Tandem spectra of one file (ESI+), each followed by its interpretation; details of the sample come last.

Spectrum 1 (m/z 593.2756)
503.2420 | 950 [C29H33N3O5+•],
504.2452 | 360,
505.2453 | 75,
521.2886 | 51,
549.2844 | 404 [C34H37N4O3+ (CO2 lost)],
550.2877 | 178,
551.2882 | 40,
565.2804 | 77 [C34H37N4O4+ (CO lost)],
593.2753 | 1000 [C35H37N4O5+ (precursor)]
-> Best ion formula, uncertain: C35H37N4O5+. A better scan would help confirm this. (p = 0.51). RT = 6.1 min

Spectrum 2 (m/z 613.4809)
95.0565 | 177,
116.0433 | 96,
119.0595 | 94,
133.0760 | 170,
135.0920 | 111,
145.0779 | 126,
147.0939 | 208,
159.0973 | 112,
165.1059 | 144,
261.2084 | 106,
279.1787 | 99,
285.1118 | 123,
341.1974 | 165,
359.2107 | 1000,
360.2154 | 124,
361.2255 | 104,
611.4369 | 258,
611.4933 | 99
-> By mass alone: 135.0920 C8H11N2+, 133.0760 C8H9N2+. RT = 6.5 min

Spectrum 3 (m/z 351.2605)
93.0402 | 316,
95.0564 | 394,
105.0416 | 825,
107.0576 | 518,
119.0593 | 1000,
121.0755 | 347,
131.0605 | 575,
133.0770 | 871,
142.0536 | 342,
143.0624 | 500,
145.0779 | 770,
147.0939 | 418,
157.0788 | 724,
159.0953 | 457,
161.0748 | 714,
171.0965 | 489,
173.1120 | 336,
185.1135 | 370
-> By mass alone: 131.0605 C8H7N2+, 121.0755 C7H9N2+. RT = 6.0 min

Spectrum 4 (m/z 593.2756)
503.2420 | 1000 [C29H33N3O5+•],
504.2451 | 333,
505.2447 | 72,
521.2898 | 50 [C33H37N4O2+ (C2O3 lost)],
533.2490 | 43,
549.2842 | 446 [C34H37N4O3+ (CO2 lost)],
550.2880 | 167,
551.2910 | 41,
561.2871 | 91,
565.2806 | 89 [C34H37N4O4+ (CO lost)],
566.2811 | 42,
590.4479 | 77,
591.4494 | 43,
593.2754 | 999 [C35H37N4O5+ (precursor)]
-> Best ion formula, uncertain: C35H37N4O5+. Class: Tetrapyrroles and derivatives. A better scan would help confirm this. (p = 0.85). RT = 6.2 min

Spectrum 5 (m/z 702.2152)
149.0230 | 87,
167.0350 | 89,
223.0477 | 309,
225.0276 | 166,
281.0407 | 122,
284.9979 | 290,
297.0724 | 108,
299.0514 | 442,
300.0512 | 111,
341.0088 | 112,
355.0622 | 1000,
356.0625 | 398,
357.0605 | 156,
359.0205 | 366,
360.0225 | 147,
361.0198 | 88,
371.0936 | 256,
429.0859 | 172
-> Candidate ion formulas, none certain: C30H35F3N3O13+ (score 0.89, explains 100%); C32H36N3O15+ (score 0.11, explains 94%). If right, neutral C30H34F3N3O13, [M+H]+. Assuming C30H35F3N3O13+: fragment formulas: 429.0859 C12H20F3O13+, 225.0276 C10H4F3N2O+, 223.0477 C11H6F3N2+, 167.0350 C5H8FO5+, 149.0230 C8H5O3+. RT = 6.3 min

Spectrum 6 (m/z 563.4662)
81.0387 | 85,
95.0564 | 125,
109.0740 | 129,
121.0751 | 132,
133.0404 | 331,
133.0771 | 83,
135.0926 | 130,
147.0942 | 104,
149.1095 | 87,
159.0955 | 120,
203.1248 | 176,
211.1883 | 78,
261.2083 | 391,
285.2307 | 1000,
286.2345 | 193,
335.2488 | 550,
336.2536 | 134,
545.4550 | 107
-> Losses from the precursor: H2O to 545.4550. RT = 6.5 min

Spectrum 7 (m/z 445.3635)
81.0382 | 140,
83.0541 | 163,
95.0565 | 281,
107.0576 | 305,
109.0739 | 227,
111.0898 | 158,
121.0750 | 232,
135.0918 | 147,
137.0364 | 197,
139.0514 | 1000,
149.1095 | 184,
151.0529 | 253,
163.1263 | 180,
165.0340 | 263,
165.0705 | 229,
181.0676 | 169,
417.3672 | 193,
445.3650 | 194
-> Losses from the precursor: CO to 417.3672. By mass alone: 135.0918 C8H11N2+. RT = 6.5 min

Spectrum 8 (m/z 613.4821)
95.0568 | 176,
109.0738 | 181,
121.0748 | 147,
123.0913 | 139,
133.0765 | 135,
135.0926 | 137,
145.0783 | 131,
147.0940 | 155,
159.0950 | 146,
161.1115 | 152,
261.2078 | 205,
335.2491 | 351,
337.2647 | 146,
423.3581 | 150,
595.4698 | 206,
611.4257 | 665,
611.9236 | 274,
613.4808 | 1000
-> Losses from the precursor: H2O to 595.4698. By mass alone: 133.0765 C8H9N2+, 123.0913 C7H11N2+. RT = 6.4 min

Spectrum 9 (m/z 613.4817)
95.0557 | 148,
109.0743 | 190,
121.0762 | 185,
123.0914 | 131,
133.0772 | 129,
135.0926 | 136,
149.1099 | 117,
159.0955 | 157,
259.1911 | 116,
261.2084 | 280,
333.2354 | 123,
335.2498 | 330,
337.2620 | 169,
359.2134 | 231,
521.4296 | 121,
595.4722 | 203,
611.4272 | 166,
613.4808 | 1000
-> By mass alone: 123.0914 C7H11N2+, 121.0762 C7H9N2+. RT = 6.5 min

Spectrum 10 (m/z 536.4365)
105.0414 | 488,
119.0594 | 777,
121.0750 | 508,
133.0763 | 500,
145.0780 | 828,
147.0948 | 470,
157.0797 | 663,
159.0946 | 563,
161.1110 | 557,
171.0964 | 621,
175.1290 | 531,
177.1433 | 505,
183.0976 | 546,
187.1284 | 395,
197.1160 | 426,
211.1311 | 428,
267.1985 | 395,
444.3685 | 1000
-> By mass alone: 133.0763 C8H9N2+. RT = 6.2 min

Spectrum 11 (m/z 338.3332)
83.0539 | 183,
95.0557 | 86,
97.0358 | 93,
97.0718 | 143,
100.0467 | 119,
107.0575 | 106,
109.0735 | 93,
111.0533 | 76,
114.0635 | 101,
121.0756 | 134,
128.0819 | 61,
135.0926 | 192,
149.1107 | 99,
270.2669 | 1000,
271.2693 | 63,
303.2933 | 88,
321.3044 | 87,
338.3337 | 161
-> By mass alone: 128.0819 C5H10N3O+, 121.0756 C7H9N2+. RT = 6.0 min

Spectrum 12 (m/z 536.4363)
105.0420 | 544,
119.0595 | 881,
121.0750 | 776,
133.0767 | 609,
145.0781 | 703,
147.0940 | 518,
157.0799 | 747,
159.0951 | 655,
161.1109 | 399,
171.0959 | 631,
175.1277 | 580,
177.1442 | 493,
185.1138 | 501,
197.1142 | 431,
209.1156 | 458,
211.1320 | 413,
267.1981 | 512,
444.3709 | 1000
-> No annotation. RT = 6.3 min

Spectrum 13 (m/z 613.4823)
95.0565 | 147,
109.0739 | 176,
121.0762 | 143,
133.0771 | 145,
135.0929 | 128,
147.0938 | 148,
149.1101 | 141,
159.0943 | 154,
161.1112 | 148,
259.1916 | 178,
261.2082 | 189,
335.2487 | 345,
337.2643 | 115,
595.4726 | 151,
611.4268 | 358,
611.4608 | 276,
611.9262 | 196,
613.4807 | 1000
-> By mass alone: 121.0762 C7H9N2+. RT = 6.4 min

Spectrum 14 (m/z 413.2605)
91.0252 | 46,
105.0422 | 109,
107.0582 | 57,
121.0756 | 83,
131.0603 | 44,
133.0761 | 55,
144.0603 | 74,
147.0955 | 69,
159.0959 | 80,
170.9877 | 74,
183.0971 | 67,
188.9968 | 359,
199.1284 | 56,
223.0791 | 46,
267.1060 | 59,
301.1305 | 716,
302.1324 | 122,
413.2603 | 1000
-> By mass alone: 133.0761 C8H9N2+, 131.0603 C8H7N2+, 121.0756 C7H9N2+. RT = 6.0 min

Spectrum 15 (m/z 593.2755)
503.2416 | 912 [C29H33N3O5+•],
504.2443 | 341,
505.2448 | 71,
521.2872 | 41,
549.2842 | 394 [C34H37N4O3+ (CO2 lost)],
550.2879 | 166,
565.2779 | 62,
593.2748 | 1000 [C35H37N4O5+ (precursor)]
-> Best ion formula, uncertain: C35H37N4O5+. A better scan would help confirm this. (p = 0.71). RT = 6.2 min

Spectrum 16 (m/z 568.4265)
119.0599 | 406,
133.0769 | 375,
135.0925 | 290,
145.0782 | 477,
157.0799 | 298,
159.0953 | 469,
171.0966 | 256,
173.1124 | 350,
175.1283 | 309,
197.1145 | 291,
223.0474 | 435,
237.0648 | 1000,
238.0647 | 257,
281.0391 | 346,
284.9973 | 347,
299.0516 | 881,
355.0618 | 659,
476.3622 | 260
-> By mass alone: 119.0599 C7H7N2+. RT = 6.0 min

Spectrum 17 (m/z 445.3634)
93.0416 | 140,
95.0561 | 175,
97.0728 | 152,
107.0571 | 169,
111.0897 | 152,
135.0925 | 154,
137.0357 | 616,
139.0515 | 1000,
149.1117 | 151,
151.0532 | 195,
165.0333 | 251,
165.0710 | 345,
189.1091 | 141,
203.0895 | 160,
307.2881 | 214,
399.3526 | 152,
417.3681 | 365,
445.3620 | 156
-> Losses from the precursor: CO to 417.3681. RT = 6.4 min

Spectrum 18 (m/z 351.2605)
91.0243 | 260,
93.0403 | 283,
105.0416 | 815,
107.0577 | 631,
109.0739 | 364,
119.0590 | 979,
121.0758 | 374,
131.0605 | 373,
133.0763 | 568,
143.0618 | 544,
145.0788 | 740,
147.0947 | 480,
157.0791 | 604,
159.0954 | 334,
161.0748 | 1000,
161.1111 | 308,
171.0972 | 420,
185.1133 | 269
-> By mass alone: 133.0763 C8H9N2+, 131.0605 C8H7N2+, 121.0758 C7H9N2+. RT = 6.0 min

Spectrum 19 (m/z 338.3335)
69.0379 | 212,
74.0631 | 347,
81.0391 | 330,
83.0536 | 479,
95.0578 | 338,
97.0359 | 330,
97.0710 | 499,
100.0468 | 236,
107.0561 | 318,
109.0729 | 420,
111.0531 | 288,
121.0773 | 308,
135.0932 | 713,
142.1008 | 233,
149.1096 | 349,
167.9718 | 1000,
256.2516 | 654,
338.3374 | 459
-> Unassigned. RT = 6.5 min

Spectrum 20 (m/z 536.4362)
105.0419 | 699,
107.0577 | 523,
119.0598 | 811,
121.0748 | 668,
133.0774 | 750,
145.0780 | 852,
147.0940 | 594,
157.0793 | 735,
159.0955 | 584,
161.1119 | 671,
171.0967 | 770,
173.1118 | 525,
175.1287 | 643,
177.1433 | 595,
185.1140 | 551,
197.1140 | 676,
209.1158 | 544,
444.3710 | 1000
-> By mass alone: 119.0598 C7H7N2+. RT = 6.3 min

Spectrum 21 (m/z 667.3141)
465.2263 | 157 [C28H33O6+],
480.2490 | 177 [C27H34N3O5+ (C11H9NO2 lost)],
503.2430 | 208,
504.2451 | 76,
549.2856 | 431,
550.2872 | 176,
559.2700 | 89,
575.2676 | 125 [C37H37NO5+•],
593.2752 | 982 [C35H37N4O5+ (C3H6O2 lost)],
594.2798 | 430,
607.2916 | 115 [C36H39N4O5+ (C2H4O2 lost)],
608.2975 | 277 [C36H40N4O5+•],
609.3020 | 108,
635.2858 | 431 [C37H39N4O6+ (CH4O lost)],
636.2897 | 211,
664.3563 | 356,
665.3647 | 120,
667.3136 | 1000 [C38H43N4O7+ (precursor)]
-> Ion C38H43N4O7+, likely [M+H]+ of C38H42N4O7; structure open. Class: Tetrapyrroles and derivatives. (p = 0.84). RT = 6.1 min.
Structure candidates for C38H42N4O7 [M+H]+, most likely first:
  COC(=O)CCC1=C(C)c2cc3[nH]c(cc4nc(cc5[nH]c(cc1n2)c(C)c5CCC(=O)OC)C(CCC(=O)OC)=C4C)c(C)c3C(C)=O, p=0.23
  C=Cc1c2[nH]c(c1C)C=C1N=C(C(=C(O)C(=O)OC)C3=NC(=CC4=NC(=C2)C(C)=C4CC)C(C)=C3C(=O)OC)C(CCC(=O)OCC)C1C, p=0.05
  CCC1=C(C)C2=NC1=CC1=C(C)C3=C(O)C(C)(C(=O)OC)C(=C4NC(=CC5=NC(=C2)C(CC(=O)OC)=C5C)C(C)C4CCC(=O)OC)C3=N1, p=0.04
  other, p=0.68

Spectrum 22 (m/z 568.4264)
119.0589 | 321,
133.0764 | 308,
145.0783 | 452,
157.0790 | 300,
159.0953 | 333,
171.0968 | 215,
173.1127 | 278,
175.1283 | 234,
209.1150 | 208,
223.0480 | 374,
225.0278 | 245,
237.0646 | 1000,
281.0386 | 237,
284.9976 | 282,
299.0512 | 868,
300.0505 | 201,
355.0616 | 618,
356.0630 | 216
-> By mass alone: 133.0764 C8H9N2+. RT = 6.0 min

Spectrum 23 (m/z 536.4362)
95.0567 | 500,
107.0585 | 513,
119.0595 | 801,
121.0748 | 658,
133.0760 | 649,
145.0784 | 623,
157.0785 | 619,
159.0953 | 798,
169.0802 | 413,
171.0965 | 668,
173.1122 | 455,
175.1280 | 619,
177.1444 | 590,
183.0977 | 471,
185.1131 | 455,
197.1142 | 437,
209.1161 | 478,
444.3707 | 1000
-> By mass alone: 133.0760 C8H9N2+. RT = 6.3 min

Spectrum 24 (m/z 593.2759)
421.2313 | 40,
503.2419 | 955 [C29H33N3O5+•],
504.2458 | 381,
505.2434 | 74,
521.2883 | 43,
549.2847 | 426 [C34H37N4O3+ (CO2 lost)],
550.2879 | 175,
565.2786 | 78,
593.2747 | 1000 [C35H37N4O5+ (precursor)]
-> Best ion formula, uncertain: C35H37N4O5+. A better scan would help confirm this. (p = 0.82). RT = 6.2 min

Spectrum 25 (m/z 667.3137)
465.2240 | 151,
480.2472 | 174,
503.2429 | 176,
549.2847 | 444,
550.2885 | 171,
575.2668 | 90,
576.2690 | 63 [C32H38N3O7+ (C6H5N lost)],
593.2751 | 1000 [C35H37N4O5+ (C3H6O2 lost)],
594.2790 | 458,
595.2801 | 80,
607.2932 | 79,
608.2986 | 293,
609.3017 | 116,
635.2876 | 515 [C37H39N4O6+ (CH4O lost)],
636.2894 | 191,
664.3579 | 222,
665.3599 | 91,
667.3138 | 941 [C38H43N4O7+ (precursor)]
-> Ion C38H43N4O7+, likely [M+H]+ of C38H42N4O7; structure open. Class: Tetrapyrroles and derivatives. (p = 0.85). RT = 6.1 min.
Structure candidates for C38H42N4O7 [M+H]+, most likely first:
  COC(=O)CCC1=C(C)c2cc3[nH]c(cc4nc(cc5[nH]c(cc1n2)c(C)c5CCC(=O)OC)C(CCC(=O)OC)=C4C)c(C)c3C(C)=O, p=0.23
  C=Cc1c2[nH]c(c1C)C=C1N=C(C(=C(O)C(=O)OC)C3=NC(=CC4=NC(=C2)C(C)=C4CC)C(C)=C3C(=O)OC)C(CCC(=O)OCC)C1C, p=0.05
  CCC1=C(C)C2=NC1=CC1=C(C)C3=C(O)C(C)(C(=O)OC)C(=C4NC(=CC5=NC(=C2)C(CC(=O)OC)=C5C)C(C)C4CCC(=O)OC)C3=N1, p=0.04
  other, p=0.68

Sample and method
Organism: Lyngbya sp.
Acquired on: impact HD
Study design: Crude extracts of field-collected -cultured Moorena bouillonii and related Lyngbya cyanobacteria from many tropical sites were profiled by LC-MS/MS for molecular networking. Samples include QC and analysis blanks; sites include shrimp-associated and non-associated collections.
Latitude and longitude as deposited: 5.89 N, 162.10 W
Extract: dichloromethane-methanol (2:1)
Setting: Palmyra Atoll
Material: cyanobacterial biomass
Dataset: Moorena bouillonii extracts
Tags: Cyanobacterium, Moorena bouillonii
